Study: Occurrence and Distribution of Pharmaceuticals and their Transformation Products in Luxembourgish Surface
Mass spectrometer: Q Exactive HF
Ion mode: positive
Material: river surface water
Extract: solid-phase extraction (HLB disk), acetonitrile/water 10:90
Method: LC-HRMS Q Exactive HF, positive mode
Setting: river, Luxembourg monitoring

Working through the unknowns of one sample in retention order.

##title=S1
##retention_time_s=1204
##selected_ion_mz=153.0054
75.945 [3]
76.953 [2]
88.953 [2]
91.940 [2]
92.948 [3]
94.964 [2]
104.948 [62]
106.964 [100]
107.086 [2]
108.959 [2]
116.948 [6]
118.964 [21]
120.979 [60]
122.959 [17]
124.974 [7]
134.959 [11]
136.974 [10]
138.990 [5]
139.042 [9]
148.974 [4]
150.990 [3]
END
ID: Reads as inorganic or metal-containing ion.

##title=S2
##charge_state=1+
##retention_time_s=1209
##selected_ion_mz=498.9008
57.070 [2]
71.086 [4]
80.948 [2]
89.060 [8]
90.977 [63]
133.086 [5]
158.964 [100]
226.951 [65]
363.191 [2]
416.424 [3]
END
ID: Probably not a sample metabolite as such: salt cluster ion, C7H3O10F6Na6+.

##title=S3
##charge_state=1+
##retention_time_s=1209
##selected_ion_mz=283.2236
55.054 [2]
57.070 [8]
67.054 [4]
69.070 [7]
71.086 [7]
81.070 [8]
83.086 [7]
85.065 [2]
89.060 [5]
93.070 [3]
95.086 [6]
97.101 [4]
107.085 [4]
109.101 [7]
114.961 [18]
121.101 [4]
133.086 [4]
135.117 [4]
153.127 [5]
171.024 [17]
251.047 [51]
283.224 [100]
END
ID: Small ions: 133.086 C6H13O3+, 89.060 C4H9O2+, 83.086 C6H11+, 81.070 C6H9+, 71.086 C5H11+, 69.070 C5H9+, 67.054 C5H7+, 57.070 C4H9+.

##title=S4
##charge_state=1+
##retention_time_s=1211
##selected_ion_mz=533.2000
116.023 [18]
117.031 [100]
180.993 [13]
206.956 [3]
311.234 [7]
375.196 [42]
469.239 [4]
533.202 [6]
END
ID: C26H38NaO6S2+; most likely C26H38O6S2 as [M+Na]+. No structure assigned.
Peak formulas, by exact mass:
533.202 C26H38NaO6S2+ (precursor)
311.234 C20H32NaO+
180.993 C6H6NaO3S+
117.031 C6H6NaO+
116.023 C6H5NaO+•
Chance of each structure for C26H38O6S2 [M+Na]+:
0.14 CCCCCCCCCCCCCC(S(=O)(=O)Oc1ccccc1)S(=O)(=O)Oc1ccccc1 (in silico)
0.86 not listed

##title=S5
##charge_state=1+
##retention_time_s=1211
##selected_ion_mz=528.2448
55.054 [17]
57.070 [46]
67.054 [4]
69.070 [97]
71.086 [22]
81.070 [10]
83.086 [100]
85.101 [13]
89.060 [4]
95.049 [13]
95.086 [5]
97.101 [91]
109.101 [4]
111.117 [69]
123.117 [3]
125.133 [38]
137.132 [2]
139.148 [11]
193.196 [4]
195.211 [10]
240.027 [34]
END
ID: Tentative composition C26H42NO6S2+.
Peak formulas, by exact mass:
240.027 C11H12O2S2+•
195.211 C14H27+
193.196 C14H25+
139.148 C10H19+
125.133 C9H17+
111.117 C8H15+
109.101 C8H13+
97.101 C7H13+
95.086 C7H11+
95.049 C6H7O+
85.101 C6H13+
83.086 C6H11+
81.070 C6H9+
71.086 C5H11+
69.070 C5H9+
57.070 C4H9+
55.054 C4H7+

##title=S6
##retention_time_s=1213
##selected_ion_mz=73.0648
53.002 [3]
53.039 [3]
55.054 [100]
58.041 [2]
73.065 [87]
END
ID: C4H9O+; most likely C4H8O as [M+H]+. No structure assigned. Class: Organooxygen compounds.
Peak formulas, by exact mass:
73.065 C4H9O+ (precursor)
55.054 C4H7+ (H2O lost)
Chance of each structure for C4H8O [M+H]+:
0.47 Butanone, CCC(C)=O
0.11 2-methylpropanal, CC(C)C=O
0.42 not listed

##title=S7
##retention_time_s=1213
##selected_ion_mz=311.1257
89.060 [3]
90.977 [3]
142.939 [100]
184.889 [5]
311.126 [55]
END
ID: Tentative composition C17H20NaO4+. Another ion of the same compound would help confirm this. Some main peaks are unassigned, so the spectrum may be mixed.

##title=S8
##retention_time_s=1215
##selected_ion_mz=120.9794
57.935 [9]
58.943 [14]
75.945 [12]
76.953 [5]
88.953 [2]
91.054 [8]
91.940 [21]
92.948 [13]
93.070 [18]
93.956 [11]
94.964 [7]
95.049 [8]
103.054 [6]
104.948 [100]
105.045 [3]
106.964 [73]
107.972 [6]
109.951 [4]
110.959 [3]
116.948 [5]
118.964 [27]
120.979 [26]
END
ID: Reads as inorganic or metal-containing ion.
